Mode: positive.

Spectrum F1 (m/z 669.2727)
95.050 3 C6H7O+
169.101 9
227.142 18
228.146 4
287.164 6
309.146 3 C18H22NaO3+
337.104 21
338.106 5
347.184 2
353.099 21
353.193 3
354.102 4
369.167 6 C20H26NaO5+
429.184 9
430.191 3
489.211 15 C24H34NaO9+
490.211 5
549.229 28 C26H38NaO11+
550.234 9
609.250 60 C28H42NaO13+ loss of C2H4O2
610.254 21
611.257 4
622.025 3
669.271 100 precursor
-> Tentative composition C30H46NaO15+. Confidence 0.69. Elutes at 5.3 min.

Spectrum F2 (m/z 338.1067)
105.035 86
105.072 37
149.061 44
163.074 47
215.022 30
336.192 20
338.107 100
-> Tentatively Diethylene glycol dibenzoate, O=C(OCCOCCOC(=O)c1ccccc1)c1ccccc1 (C18H18O5, [M+Na]+). What was isolated is the M+1 isotope of that ion. Confidence 0.61. Elutes at 5.3 min.

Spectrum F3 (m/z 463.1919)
149.060 2
150.066 1
233.079 4 C11H14NaO4+
347.109 24 C16H20NaO7+
348.113 4
349.115 1
461.282 2
463.192 100 precursor
-> Likely formula C22H32O9 ([M+Na]+, ion C22H32NaO9+). Confidence 0.85. Elutes at 5.4 min.

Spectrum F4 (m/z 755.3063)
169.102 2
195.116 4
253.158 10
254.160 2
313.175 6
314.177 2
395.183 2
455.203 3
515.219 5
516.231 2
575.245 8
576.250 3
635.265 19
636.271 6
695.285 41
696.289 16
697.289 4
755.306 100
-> Losses from the precursor: C2H4O2 to 695.285, C6H12O6 to 575.245. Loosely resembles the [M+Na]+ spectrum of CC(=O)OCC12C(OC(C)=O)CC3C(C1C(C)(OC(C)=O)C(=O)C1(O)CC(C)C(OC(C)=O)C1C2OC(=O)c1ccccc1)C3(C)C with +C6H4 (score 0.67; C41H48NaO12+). Elutes at 5.5 min.

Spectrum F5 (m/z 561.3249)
97.102 19 C7H13+
111.080 26 C7H11O+
125.096 76 C8H13O+
139.076 16 C8H11O2+
143.105 13
153.091 19 C9H13O2+
157.086 44 C8H13O3+
171.101 47 C9H15O3+
175.096 32 C8H15O4+
189.111 68 C9H17O4+
213.111 52 C11H17O4+
227.127 100 C12H19O4+
228.129 14
231.121 25 C11H19O5+
245.137 45 C12H21O5+
353.199 13 C19H29O6+
355.210 50 C19H31O6+
369.225 21 C20H33O6+
371.210 20 C19H31O7+
373.221 68 C19H33O7+
374.219 11
383.206 16 C20H31O7+
387.237 39 C20H35O7+
401.215 40 C20H33O8+
415.232 16 C21H35O8+
525.304 27 C28H45O9+ loss of 2 H2O
543.312 27
559.321 25
-> Tentative composition C28H49O11+. Elutes at 5.5 min.

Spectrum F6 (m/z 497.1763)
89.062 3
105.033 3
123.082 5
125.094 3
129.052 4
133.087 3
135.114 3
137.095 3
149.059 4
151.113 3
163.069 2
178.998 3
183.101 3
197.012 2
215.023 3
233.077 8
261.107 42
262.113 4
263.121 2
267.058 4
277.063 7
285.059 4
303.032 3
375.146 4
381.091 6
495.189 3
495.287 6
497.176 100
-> The ion is C25H30NaO9+. This scan alone may not settle the call. Elutes at 5.6 min.

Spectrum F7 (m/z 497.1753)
95.049 2 C6H7O+
105.030 1 C5H6NaO+
107.085 2
125.095 2
129.054 2
133.085 1 C6H13O3+
145.102 2 C11H13+
149.056 2
151.111 2
157.084 2 C6H14NaO3+
163.076 2 C10H11O2+
215.019 2
233.075 9
259.084 1 C11H15O7+
261.108 26 C13H18NaO4+
262.107 4
263.114 1
265.145 2
267.054 2 C12H11O7+
277.067 3 C12H14NaO6+
279.146 1 C12H23O7+
285.064 2 C12H13O8+
305.095 2
381.091 6
382.092 3
495.251 3
495.291 3
497.176 100 precursor
-> Tentative composition C25H30NaO9+. This scan alone may not settle the call. Confidence 0.70. Elutes at 5.6 min.

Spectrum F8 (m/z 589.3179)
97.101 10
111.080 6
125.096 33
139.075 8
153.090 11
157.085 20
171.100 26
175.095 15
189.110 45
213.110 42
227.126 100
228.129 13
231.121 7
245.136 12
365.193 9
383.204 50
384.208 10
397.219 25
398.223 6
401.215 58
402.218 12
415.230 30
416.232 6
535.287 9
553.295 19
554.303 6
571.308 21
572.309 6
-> Tentative composition C29H49O12+. Another ion of the same compound would help confirm this. Elutes at 5.6 min.

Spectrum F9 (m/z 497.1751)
119.087 1 C9H11+
133.088 1 C6H13O3+
149.059 2
149.095 1 C8H14NaO+
151.108 1
155.107 1 C9H15O2+
157.085 1
215.021 2 C8H7O7+
233.077 11 C11H14NaO4+
234.079 1
245.069 1 C10H13O7+
261.067 1
261.107 14
262.113 2
267.048 1
285.061 1
305.097 2
345.197 1
375.139 1 C18H24NaO7+
381.092 10 C19H18NaO7+
382.096 2
445.278 1
494.281 1
494.322 1
495.196 1
495.254 1
495.279 1
497.175 100 precursor
-> Likely formula C25H30O9 ([M+Na]+, ion C25H30NaO9+). Likely class: Benzene and substituted derivatives. This scan alone may not settle the call. Confidence 0.86. Elutes at 5.6 min.

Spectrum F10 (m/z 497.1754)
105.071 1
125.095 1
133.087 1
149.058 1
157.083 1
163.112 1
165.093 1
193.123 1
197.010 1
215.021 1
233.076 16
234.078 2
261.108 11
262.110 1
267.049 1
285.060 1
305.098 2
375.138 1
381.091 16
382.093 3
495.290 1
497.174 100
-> Likely formula C25H30O9 ([M+Na]+, ion C25H30NaO9+). Elutes at 5.7 min.

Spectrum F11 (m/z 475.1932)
105.034 21 C7H5O+
149.024 6 C8H5O3+
149.059 100 C9H9O2+
150.061 10
163.074 6
193.086 6 C11H13O3+
257.096 4 C19H13O+
473.244 5
-> Likely formula C25H30O9 ([M+H]+, ion C25H31O9+). Another ion of the same compound would help confirm this. Confidence 0.77. Elutes at 5.7 min.

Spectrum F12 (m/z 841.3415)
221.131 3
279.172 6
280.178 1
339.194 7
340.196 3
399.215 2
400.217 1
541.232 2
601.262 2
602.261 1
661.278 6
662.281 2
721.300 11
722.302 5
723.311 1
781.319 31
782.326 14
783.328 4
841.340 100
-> Losses from the precursor: C2H4O2 to 781.319, C6H12O6 to 661.278. Elutes at 5.7 min.

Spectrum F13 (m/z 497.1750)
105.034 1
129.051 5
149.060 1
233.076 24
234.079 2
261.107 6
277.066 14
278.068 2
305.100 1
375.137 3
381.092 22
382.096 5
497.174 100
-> The ion is C25H30NaO9+. This scan alone may not settle the call. Elutes at 5.7 min.

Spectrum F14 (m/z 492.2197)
95.084 6
105.033 48 C7H5O+
106.035 8
117.090 6 C6H13O2+
129.052 16
133.097 5
135.115 5
147.116 5 C11H15+
149.022 37 C8H5O3+
149.059 100 C9H9O2+
149.100 5
150.061 12
163.075 83 C10H11O2+
164.078 7
185.134 5 C14H17+
193.051 5 C10H9O4+
193.085 12 C11H13O3+
233.049 5
233.077 48
261.109 9
277.065 36
285.062 5 C12H13O8+
375.139 10
381.092 29
489.237 10
489.276 16
490.247 7
490.287 11
-> Likely formula C25H30O9 ([M+NH4]+, ion C25H34NO9+). Another ion of the same compound would help confirm this. Confidence 0.76. Elutes at 5.7 min.

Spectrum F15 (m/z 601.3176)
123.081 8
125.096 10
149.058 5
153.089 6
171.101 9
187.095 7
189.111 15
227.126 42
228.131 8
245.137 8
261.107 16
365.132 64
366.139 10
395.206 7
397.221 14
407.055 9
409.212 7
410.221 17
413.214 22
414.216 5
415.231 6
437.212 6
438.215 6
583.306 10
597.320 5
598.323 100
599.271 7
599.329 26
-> Tentative composition C30H49O12+. This scan alone may not settle the call. Much of the strong signal is not assigned to this ion. Elutes at 5.7 min.

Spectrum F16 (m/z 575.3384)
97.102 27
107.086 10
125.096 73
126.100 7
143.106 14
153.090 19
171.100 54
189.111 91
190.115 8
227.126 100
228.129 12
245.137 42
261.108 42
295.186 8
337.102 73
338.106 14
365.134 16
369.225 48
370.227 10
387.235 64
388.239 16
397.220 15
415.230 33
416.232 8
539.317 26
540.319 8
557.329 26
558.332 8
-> Tentative composition C29H51O11+. Elutes at 5.7 min.

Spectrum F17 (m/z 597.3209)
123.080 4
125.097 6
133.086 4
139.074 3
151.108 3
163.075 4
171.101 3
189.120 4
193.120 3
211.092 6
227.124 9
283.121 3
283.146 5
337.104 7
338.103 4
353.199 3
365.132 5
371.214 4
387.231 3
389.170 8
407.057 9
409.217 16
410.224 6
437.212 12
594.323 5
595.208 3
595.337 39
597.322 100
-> Tentative composition C29H50NaO11+. Another ion of the same compound would help confirm this. Elutes at 5.8 min.

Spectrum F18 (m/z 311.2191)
81.070 6 C6H9+
93.070 9 C7H9+
95.051 7 C6H7O+
97.101 6 C7H13+
105.033 47 C7H5O+
106.989 6
107.086 6 C8H11+
109.063 6
109.101 12 C8H13+
119.086 9 C9H11+
123.081 6 C8H11O+
135.080 5 C9H11O+
137.095 4 C9H13O+
143.009 7
147.113 6
149.059 100 C9H9O2+
149.095 7
151.109 10
161.133 5 C12H17+
165.126 14
197.011 4
215.020 8
277.213 12
291.198 4
295.223 10
309.203 4
-> Likely formula C18H30O4 ([M+H]+, ion C18H31O4+). Confidence 0.72. Elutes at 5.8 min.

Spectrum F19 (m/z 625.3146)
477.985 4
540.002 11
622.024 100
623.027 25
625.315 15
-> Tentative composition C30H50NaO12+. This scan alone may not settle the call. Much of the strong signal is not assigned to this ion. Elutes at 5.8 min.

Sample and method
Sample origin: Homo sapiens
Mass spectrometer: maXis
Preparation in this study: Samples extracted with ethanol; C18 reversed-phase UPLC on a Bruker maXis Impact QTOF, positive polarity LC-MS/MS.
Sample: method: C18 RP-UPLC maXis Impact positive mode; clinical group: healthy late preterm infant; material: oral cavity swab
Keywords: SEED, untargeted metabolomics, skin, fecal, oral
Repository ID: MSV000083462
